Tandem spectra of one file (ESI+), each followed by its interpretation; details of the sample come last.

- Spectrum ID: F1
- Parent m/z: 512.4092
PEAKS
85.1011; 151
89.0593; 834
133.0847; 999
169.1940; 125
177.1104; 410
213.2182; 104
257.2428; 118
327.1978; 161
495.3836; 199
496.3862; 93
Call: Precursor loses NH3 to 495.3836. Small ions: 169.1940 C12H25+, 89.0593 C4H9O2+, 85.1011 C6H13+. Often a marker: 89.0593 (polyethylene glycol unit); isomers are possible. Elutes at 472 s.

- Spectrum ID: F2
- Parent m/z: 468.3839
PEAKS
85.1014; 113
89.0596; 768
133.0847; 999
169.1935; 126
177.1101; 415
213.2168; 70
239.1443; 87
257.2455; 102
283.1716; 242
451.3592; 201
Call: Precursor loses NH3 to 451.3592. Small ions: 89.0596 C4H9O2+, 85.1014 C6H13+. Often a marker: 89.0596 (polyethylene glycol unit); isomers are possible. Elutes at 472 s.

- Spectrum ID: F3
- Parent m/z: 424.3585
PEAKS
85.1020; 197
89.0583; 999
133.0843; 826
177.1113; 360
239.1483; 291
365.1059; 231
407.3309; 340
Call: Precursor loses NH3 to 407.3309. Small ions: 85.1020 C6H13+. Elutes at 475 s.

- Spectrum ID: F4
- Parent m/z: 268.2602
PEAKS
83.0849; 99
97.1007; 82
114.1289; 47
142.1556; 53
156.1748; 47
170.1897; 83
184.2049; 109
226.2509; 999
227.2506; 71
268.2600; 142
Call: Precursor loses C2H2O to 226.2509. Small ions: 83.0849 C6H11+. Elutes at 487 s.

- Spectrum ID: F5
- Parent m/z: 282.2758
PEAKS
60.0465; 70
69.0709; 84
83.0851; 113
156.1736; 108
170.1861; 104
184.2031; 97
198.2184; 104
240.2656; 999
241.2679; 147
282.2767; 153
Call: Precursor loses C2H2O to 240.2656. Small ions: 156.1736 C10H22N+, 69.0709 C5H9+. Elutes at 508 s.

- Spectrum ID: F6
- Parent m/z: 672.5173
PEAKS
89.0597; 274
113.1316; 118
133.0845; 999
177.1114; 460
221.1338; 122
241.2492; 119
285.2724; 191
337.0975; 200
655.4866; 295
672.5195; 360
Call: Small ions: 113.1316 C8H17+, 89.0597 C4H9O2+. Often a marker: 89.0597 (polyethylene glycol unit); isomers are possible. Elutes at 512 s.

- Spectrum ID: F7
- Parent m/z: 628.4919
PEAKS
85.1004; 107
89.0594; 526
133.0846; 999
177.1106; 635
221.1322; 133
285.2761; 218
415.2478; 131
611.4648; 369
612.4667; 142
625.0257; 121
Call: Candidate ion formulas, none certain: C34H66N3O7+ 0.12. Precursor loses NH3 to 611.4648. Small ions: 89.0594 C4H9O2+, 85.1004 C6H13+. Often a marker: 89.0594 (polyethylene glycol unit); isomers are possible. Elutes at 513 s.

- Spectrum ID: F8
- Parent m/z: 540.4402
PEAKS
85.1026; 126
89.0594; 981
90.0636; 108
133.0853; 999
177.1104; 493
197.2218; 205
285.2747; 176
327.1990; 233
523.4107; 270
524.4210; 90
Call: Small ions: 89.0594 C4H9O2+, 85.1026 C6H13+. Often a marker: 89.0594 (polyethylene glycol unit); isomers are possible. Elutes at 516 s.

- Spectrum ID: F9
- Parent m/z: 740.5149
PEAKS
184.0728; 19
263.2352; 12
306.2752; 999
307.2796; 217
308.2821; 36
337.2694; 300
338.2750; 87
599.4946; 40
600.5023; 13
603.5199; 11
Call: The ion is C41H75NO8P+. Much of the strong signal is not assigned to this ion. Elutes at 536 s.

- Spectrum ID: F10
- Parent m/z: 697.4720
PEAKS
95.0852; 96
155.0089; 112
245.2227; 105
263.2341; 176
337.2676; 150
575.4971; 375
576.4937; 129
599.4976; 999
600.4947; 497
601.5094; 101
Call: Precursor loses H3PO4 to 599.4976. Elutes at 584 s.

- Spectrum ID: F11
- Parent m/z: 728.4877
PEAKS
133.0887; 54
175.1321; 50 C9H19O3+
184.0704; 288
337.0992; 474
338.1017; 123
563.3672; 66 C29H56O8P+
599.4768; 75
600.4891; 98
601.5154; 75
728.4830; 999 C39H71NO9P+ (precursor)
Call: Tentatively the lipid PS O-33:4 (C39H70NO9P, [M+H]+). (p = 0.51). Elutes at 586 s.

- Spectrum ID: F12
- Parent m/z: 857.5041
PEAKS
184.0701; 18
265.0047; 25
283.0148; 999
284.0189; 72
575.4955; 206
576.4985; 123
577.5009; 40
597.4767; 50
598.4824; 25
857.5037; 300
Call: Best ion formula, uncertain: C50H75NaO8P+. Another ion of the same compound would help confirm this. (p = 0.57). Elutes at 594 s.

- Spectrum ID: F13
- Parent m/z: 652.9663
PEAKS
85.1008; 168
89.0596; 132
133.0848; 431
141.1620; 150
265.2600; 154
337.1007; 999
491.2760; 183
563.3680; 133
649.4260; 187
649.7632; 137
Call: Small ions: 89.0596 C4H9O2+, 85.1008 C6H13+. Elutes at 601 s.

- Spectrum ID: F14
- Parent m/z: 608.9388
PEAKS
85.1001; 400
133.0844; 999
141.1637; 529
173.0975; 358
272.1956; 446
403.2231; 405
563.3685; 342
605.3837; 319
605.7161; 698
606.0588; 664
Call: Small ions: 141.1637 C10H21+, 85.1001 C6H13+. Elutes at 607 s.

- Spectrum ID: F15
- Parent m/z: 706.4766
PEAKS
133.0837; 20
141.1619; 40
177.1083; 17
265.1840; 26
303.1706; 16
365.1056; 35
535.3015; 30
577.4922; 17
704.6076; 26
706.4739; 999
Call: No annotation. Elutes at 609 s.

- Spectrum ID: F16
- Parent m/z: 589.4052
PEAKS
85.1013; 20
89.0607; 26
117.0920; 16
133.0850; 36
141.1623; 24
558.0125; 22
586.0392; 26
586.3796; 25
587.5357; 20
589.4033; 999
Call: Small ions: 89.0607 C4H9O2+, 85.1013 C6H13+. Often a marker: 89.0607 (polyethylene glycol unit); isomers are possible. Elutes at 611 s.

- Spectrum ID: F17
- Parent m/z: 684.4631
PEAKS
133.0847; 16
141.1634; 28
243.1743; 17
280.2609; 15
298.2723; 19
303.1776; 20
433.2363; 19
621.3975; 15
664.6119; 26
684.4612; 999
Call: Small ions: 141.1634 C10H21+. Elutes at 612 s.

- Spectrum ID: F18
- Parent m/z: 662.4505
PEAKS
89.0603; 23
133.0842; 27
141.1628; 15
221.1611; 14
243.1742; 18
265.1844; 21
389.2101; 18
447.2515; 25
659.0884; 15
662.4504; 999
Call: Small ions: 141.1628 C10H21+, 89.0603 C4H9O2+. Often a marker: 89.0603 (polyethylene glycol unit); isomers are possible. Elutes at 614 s.

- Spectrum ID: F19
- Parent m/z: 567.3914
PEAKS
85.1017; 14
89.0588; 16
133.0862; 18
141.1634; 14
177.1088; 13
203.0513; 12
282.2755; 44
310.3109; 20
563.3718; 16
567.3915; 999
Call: Small ions: 141.1634 C10H21+, 89.0588 C4H9O2+, 85.1017 C6H13+. Often a marker: 89.0588 (polyethylene glycol unit); isomers are possible. Elutes at 616 s.

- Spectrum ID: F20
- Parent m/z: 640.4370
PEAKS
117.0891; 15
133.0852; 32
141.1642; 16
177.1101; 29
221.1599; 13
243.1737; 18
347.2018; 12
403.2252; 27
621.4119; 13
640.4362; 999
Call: Small ions: 141.1642 C10H21+. Elutes at 618 s.

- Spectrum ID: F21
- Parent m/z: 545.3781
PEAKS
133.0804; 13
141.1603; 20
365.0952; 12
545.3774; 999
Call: Best ion formula, uncertain: C31H54NaO6+. A better scan would help confirm this. Elutes at 622 s.

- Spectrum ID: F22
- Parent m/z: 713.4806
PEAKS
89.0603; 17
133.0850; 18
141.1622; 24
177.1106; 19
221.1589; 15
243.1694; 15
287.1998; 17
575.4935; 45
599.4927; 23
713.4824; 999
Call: Small ions: 89.0603 C4H9O2+. Often a marker: 89.0603 (polyethylene glycol unit); isomers are possible. Elutes at 623 s.

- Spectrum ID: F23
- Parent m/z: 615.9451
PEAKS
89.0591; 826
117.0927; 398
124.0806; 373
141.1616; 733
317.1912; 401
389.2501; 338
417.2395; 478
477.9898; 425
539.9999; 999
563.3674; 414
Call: Small ions: 117.0927 C6H13O2+, 89.0591 C4H9O2+. Often a marker: 89.0591 (polyethylene glycol unit); isomers are possible. Elutes at 624 s.

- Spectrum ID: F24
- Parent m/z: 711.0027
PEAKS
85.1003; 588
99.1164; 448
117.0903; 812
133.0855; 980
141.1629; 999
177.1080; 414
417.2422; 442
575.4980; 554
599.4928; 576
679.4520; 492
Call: Small ions: 141.1629 C10H21+, 99.1164 C7H15+, 85.1003 C6H13+. Elutes at 627 s.

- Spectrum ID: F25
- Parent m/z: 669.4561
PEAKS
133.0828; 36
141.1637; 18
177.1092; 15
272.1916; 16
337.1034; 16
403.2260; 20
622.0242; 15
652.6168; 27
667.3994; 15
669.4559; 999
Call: Small ions: 141.1637 C10H21+. Elutes at 629 s.

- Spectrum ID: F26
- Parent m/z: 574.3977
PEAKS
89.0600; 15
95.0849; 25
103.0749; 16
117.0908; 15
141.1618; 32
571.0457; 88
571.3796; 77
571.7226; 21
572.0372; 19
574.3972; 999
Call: Small ions: 89.0600 C4H9O2+. Often a marker: 89.0600 (polyethylene glycol unit); isomers are possible. Elutes at 632 s.

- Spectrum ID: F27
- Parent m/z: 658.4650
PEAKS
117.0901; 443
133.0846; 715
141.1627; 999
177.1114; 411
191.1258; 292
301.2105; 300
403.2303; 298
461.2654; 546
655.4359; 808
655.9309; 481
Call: Small ions: 141.1627 C10H21+. Elutes at 633 s.

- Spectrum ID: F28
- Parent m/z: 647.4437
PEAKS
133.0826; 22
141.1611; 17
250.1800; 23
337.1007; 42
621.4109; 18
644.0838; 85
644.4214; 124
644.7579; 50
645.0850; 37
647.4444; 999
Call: No confident match or formula. Elutes at 634 s.

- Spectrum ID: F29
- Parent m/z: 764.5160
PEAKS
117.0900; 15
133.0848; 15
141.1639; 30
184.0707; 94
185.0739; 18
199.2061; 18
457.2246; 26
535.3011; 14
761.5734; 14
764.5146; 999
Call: Small ions: 141.1639 C10H21+. Elutes at 635 s.

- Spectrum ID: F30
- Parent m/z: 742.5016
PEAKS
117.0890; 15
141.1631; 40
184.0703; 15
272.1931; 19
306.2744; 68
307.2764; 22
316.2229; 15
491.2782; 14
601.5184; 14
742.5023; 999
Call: Small ions: 141.1631 C10H21+. Elutes at 637 s.

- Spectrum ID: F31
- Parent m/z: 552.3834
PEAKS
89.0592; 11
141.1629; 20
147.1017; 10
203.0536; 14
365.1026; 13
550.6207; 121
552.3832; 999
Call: Small ions: 141.1629 C10H21+, 89.0592 C4H9O2+. Elutes at 641 s.

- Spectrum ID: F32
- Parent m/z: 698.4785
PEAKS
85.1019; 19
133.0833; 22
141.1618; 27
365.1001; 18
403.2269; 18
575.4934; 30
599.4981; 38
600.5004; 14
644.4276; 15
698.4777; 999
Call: Best ion formula, uncertain: C39H70O8P+. The selected precursor is its M+1 isotope peak. Elutes at 642 s.

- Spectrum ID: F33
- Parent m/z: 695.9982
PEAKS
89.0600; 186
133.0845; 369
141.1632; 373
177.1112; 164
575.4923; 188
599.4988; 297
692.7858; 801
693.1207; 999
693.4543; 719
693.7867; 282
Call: Small ions: 141.1632 C10H21+, 89.0600 C4H9O2+. Often a marker: 89.0600 (polyethylene glycol unit); isomers are possible. Elutes at 643 s.

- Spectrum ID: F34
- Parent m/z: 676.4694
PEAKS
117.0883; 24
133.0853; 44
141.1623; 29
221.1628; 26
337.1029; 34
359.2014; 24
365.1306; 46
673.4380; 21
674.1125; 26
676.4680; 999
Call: No annotation. Elutes at 644 s.

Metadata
Source given for the study: food metagenome
Mass spectrometer: maXis
Preparation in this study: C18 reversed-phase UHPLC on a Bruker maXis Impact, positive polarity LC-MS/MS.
Study design: A test dataset of diverse food samples (plant, meat, dairy, fish, processed foods) analysed by untargeted LC-MS/MS for a food ontology and metabolomics workshop. Each run is a different food item; no experimental intervention is designed.
This injection: method: maXis Impact C18 RP-UHPLC positive mode; setting: food; material: home made stuffed peppers (cumin, salt, pepper, creamcheese, chedar cheese, mozerella cheese, bacon, jalipino peppers)
Study: GFOP CMI workshop test data
